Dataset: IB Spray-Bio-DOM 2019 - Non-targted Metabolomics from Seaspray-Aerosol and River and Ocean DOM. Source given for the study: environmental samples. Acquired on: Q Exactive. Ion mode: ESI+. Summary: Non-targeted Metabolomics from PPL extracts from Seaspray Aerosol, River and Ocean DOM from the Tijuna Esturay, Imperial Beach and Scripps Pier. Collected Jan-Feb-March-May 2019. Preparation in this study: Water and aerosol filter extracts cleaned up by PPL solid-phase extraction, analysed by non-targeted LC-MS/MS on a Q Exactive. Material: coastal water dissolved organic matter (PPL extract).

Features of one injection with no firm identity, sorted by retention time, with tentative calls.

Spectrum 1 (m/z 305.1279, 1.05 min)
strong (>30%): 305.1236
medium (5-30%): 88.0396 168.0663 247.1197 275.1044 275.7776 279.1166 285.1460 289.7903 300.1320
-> By mass alone: 168.0663 C8H10NO3+, 88.0396 C3H6NO2+.

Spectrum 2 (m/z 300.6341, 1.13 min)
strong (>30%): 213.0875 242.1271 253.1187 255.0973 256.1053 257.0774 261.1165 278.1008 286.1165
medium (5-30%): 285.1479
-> No annotation.

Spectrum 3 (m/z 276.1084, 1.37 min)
strong (>30%): 138.0553 [C7H8NO2+]
medium (5-30%): 96.0447 [C5H6NO+] 98.0604 [C5H8NO+] 126.0554 [C6H8NO2+] 144.0661 [C6H10NO3+] 168.0658 [C8H10NO3+] 186.0765 [C8H12NO4+ (C3H6O3 lost)]
weak (<5%): 84.0447 [C4H6NO+] 85.0288 [C4H5O2+] 230.1186
-> [M+H-H2O]+ of C11H19NO8, probably N-Acetylmuramic Acid, CC(=O)NC1C(O)OC(CO)C(O)C1OC(C)C(=O)O. Class: Organooxygen compounds. Confidence 0.77.
Ranked candidates: N-Acetylmuramic Acid, CC(=O)NC1C(O)OC(CO)C(O)C1OC(C)C(=O)O as [M+H-H2O]+: 77%; CC(O)=NC1C2OCC(O2)C(O)C1OC(C)C(=O)O as [M+H]+: 13%; not listed: 10%

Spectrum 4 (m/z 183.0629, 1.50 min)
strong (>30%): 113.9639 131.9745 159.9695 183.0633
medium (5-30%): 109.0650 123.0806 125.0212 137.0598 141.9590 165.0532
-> C7H12NaO4+; most likely C7H12O4 as [M+Na]+. No structure assigned. Much of the strong signal is not assigned to this ion.

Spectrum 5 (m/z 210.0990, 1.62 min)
strong (>30%): 210.0986 [precursor]
medium (5-30%): 87.0443 [C4H7O2+] 192.1013 195.0755 [C7H9N5O2+•]
weak (<5%): 84.9601 126.0665 [C5H8N3O+ (C3H4N2O lost)] 150.0912 [C7H10N4+•] 175.0966 187.0221 192.0650 [C8H8N4O2+•]
-> C8H12N5O2+; most likely C8H11N5O2 as [M+H]+. No structure assigned. Confidence 0.83.
Ranked candidates for C8H11N5O2 [M+H]+: 8-Aminocaffeine, Cn1c(=O)c2c(nc(N)n2C)n(C)c1=O: 7%; 8-hydroxy-6-imino-1,3,9-trimethylpurin-2-one, Cn1c(=N)c2nc(O)n(C)c2n(C)c1=O: 5%; 2-amino-6-methoxy-7,9-dimethylpurin-8-one, COc1nc(N)nc2c1n(C)c(=O)n2C: 4%; not listed: 84%

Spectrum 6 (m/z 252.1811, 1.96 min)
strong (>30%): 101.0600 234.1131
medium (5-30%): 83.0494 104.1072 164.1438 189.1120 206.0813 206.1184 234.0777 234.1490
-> By mass alone: 104.1072 C5H14NO+.

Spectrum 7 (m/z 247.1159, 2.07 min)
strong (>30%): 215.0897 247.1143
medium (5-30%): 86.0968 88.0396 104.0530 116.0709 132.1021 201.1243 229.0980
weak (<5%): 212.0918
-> Mass differences fit CH4O to 215.0897. By mass alone: 116.0709 C5H10NO2+, 88.0396 C3H6NO2+, 86.0968 C5H12N+.

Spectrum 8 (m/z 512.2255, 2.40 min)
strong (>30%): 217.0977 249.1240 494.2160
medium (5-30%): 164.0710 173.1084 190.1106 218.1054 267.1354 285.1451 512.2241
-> Mass differences fit H2O to 494.2160.

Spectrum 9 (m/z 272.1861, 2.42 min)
strong (>30%): 87.0443 [C4H7O2+]
medium (5-30%): 85.0651 [C5H9O+] 119.0859 [C9H11+] 131.0706 [C6H11O3+] 137.0965 [C9H13O+] 207.1387 [C13H19O2+ (CH7NO2 lost)] 219.1232 237.1336 254.1389 272.1866 [precursor]
-> Ion formula probably C14H26NO4+. Confidence 0.82.

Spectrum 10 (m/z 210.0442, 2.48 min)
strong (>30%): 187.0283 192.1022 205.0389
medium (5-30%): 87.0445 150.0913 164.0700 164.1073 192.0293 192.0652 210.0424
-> By mass alone: 87.0445 C4H7O2+.

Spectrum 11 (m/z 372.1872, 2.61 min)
strong (>30%): 89.0600 [C4H9O2+] 117.0185 [C4H5O4+]
medium (5-30%): 133.0862 [C6H13O3+] 177.1127 [C8H17O4+] 205.0709 249.0975 337.0931 355.1636
weak (<5%): 354.1156 372.1883 [precursor]
-> C14H30NO10+; most likely C14H26O10 as [M+NH4]+. No structure assigned. Confidence 0.86.
Ranked candidates for C14H26O10 [M+NH4]+: O=C(O)C(=O)OCCOCCOCCOCCOCCOCCO (in silico): 22%; not listed: 78%

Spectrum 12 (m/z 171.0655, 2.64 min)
strong (>30%): 85.0287 [C4H5O2+ (C4H6O2 lost)] 111.0443 [C6H7O2+ (C2H4O2 lost)] 125.0600 [C7H9O2+ (CH2O2 lost)] 171.0656 [precursor]
medium (5-30%): 97.0651 [C6H9O+ (C2H2O3 lost)] 109.0651 [C7H9O+ (CH2O3 lost)] 111.0806 113.0236 [C5H5O3+ (C3H6O lost)] 135.0443 [C8H7O2+ (2 H2O lost)] 153.0550 [C8H9O3+ (H2O lost)]
-> The ion is C8H11O4+. A better scan would help confirm this. Confidence 0.98.

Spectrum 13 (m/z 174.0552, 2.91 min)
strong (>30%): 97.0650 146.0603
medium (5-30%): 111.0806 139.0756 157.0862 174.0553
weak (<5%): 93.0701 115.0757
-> C10H8NO2+; most likely C10H7NO2 as [M+H]+. No structure assigned. Much of the strong signal is not assigned to this ion.

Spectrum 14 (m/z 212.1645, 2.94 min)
strong (>30%): 212.1649 [precursor]
medium (5-30%): 84.0810 [C5H10N+] 114.0552 [C5H8NO2+ (C7H14 lost)]
weak (<5%): 111.0442 [C6H7O2+] 166.0857 171.0652 189.0439 194.0449 194.0811 194.1541 [C12H20NO+ (H2O lost)]
-> Ion formula probably C12H22NO2+. Confidence 0.64.

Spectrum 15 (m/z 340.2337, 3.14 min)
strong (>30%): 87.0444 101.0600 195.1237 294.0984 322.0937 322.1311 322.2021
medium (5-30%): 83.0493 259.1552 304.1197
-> Ion formula probably C15H34NO7+. This spectrum alone may not be enough to confirm it.

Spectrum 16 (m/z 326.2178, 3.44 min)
strong (>30%): 87.0444 [C4H7O2+] 89.0599 [C4H9O2+] 101.0600 [C5H9O2+] 145.0499 [C6H9O4+] 177.1127 [C8H17O4+] 263.1498 [C12H23O6+ (C2H9NO lost)] 308.1145
medium (5-30%): 113.0599 [C6H9O2+] 133.0861 [C6H13O3+] 175.0970 [C8H15O4+]
-> C14H32NO7+; most likely C14H28O7 as [M+NH4]+. No structure assigned. Confidence 0.76.

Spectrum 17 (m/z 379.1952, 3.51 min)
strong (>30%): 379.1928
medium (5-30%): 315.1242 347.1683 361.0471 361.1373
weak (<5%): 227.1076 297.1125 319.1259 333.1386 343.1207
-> Ion formula probably C15H32NaO9+. This ion alone may not settle the call.

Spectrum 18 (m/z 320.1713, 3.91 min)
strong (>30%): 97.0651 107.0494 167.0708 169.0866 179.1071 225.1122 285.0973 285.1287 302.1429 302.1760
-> By mass alone: 169.0866 C9H13O3+, 107.0494 C7H7O+, 97.0651 C6H9O+.

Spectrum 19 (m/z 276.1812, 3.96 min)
strong (>30%): 115.0757 [C6H11O2+] 123.0808 139.0759 [C8H11O2+] 155.0706 177.0914 [C11H13O2+ (C2H13NO3 lost)] 181.0865 [C10H13O3+ (C3H13NO2 lost)] 195.1024 [C11H15O3+ (C2H11NO2 lost)] 213.1128 [C11H17O4+ (C2H9NO lost)] 223.0973 241.1077
-> Ion formula probably C13H26NO5+. Confidence 0.61.

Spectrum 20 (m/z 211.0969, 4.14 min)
strong (>30%): 109.0651 [C7H9O+] 110.0684 123.0807 151.0757 [C9H11O2+ (C2H4O2 lost)] 165.0914 [C10H13O2+ (CH2O2 lost)]
medium (5-30%): 81.0702 [C6H9+] 105.0701 [C8H9+] 124.0841 170.0898 193.0863 [C11H13O3+ (H2O lost)]
-> C11H15O4+; most likely C11H14O4 as [M+H]+. No structure assigned. Confidence 0.92.

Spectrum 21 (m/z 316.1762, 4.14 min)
strong (>30%): 86.0967 [C5H12N+] 157.1340 185.1290 211.0970 [C11H15O4+] 271.1183 [C13H19O6+ (C2H7N lost)]
medium (5-30%): 159.1498 165.0916 [C10H13O2+] 193.0860 253.1079 [C13H17O5+ (C2H9NO lost)] 281.1025
-> Ion formula probably C15H26NO6+. This spectrum alone may not be enough to confirm it. Confidence 0.53.

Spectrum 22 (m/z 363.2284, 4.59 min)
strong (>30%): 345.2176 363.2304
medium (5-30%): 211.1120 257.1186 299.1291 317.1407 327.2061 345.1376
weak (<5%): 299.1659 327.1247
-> Mass differences fit H2O to 345.2176. Ranked ion formulas (unconfirmed): C20H31N2O4+ 0.86. If right, neutral C20H30N2O4, [M+H]+. If C20H31N2O4+: assigned ions: 345.2176 C20H29N2O3+, 299.1659 C19H23O3+.

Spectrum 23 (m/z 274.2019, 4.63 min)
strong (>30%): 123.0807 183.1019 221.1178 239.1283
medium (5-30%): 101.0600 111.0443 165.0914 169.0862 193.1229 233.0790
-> C14H28NO4+; most likely C14H24O4 as [M+NH4]+. No structure assigned.

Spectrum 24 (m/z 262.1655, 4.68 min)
strong (>30%): 101.0599 [C5H9O2+] 147.0654 [C6H11O4+]
medium (5-30%): 83.0859 [C6H11+] 97.0650 [C6H9O+] 99.0806 [C6H11O+] 111.0443 [C6H7O2+] 129.0549 [C6H9O3+] 221.1170 230.0273
weak (<5%): 227.1283 [C12H19O4+ (H2O + NH3 lost)]
-> Ion formula probably C12H24NO5+. Confidence 0.63.

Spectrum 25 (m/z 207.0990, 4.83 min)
strong (>30%): 207.0998 [precursor]
medium (5-30%): 105.0701 [C8H9+] 119.0857 [C9H11+ (CH5NaO3 lost)] 133.1013 [C10H13+ (H3NaO3 lost)] 147.0807 [C10H11O+ (H5NaO2 lost)] 147.1170 149.0965 [C10H13O+ (H3NaO2 lost)] 161.0964 165.0913 [C10H13O2+ (H3NaO lost)] 189.0910
-> Ion formula probably C10H16NaO3+. This ion alone may not settle the call. Confidence 0.89.

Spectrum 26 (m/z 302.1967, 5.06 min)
strong (>30%): 97.0650 [C6H9O+] 101.0599 [C5H9O2+] 109.0649 [C7H9O+] 123.0807 207.1020 [C12H15O3+ (C3H13NO2 lost)] 221.1180 [C13H17O3+ (C2H11NO2 lost)] 239.1283 [C13H19O4+ (C2H9NO lost)] 249.1126 267.1233 285.1334
-> C15H28NO5+; most likely C15H24O5 as [M+NH4]+. No structure assigned. Confidence 0.97.

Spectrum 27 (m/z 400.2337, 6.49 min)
strong (>30%): 181.1227 [C11H17O2+]
medium (5-30%): 125.0600 [C7H9O2+] 157.1016 [C12H13+] 163.1122 [C11H15O+] 269.1541 [C18H21O2+] 283.1699 [C19H23O2+] 302.2847 311.1648 [C20H23O3+ (H11NO4 lost)] 329.1752 [C20H25O4+ (H9NO3 lost)] 347.1864 [C20H27O5+ (2 H2O + NH3 lost)]
-> C20H34NO7+; most likely C20H30O7 as [M+NH4]+. No structure assigned. A better scan would help confirm this. Confidence 0.88.

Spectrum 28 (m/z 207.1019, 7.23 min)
strong (>30%): 107.0858 [C8H11+] 119.0858 [C9H11+ (C3H4O3 lost)] 121.1014 147.0807 [C10H11O+ (C2H4O2 lost)] 147.1171 149.1328 165.0914 [C10H13O2+ (C2H2O lost)] 189.0914 [C12H13O2+ (H2O lost)] 189.1277 207.1022 [precursor]
-> The ion is C12H15O3+. Confidence 0.99.

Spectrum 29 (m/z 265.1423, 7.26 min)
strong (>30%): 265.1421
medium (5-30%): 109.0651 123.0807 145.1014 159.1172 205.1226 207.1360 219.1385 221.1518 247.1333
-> Mass differences fit CO2 to 221.1518. By mass alone: 159.1172 C12H15+, 145.1014 C11H13+, 109.0651 C7H9O+.

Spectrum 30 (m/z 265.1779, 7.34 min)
strong (>30%): 207.1360 [C11H20NaO2+ (C3H6O lost)] 265.1780 [precursor]
medium (5-30%): 123.0806 159.1170 [C12H15+] 181.0863 205.1226 219.1383 247.1331
weak (<5%): 107.0858 [C8H11+] 187.1121
-> Ion formula probably C14H26NaO3+. Confidence 0.82.
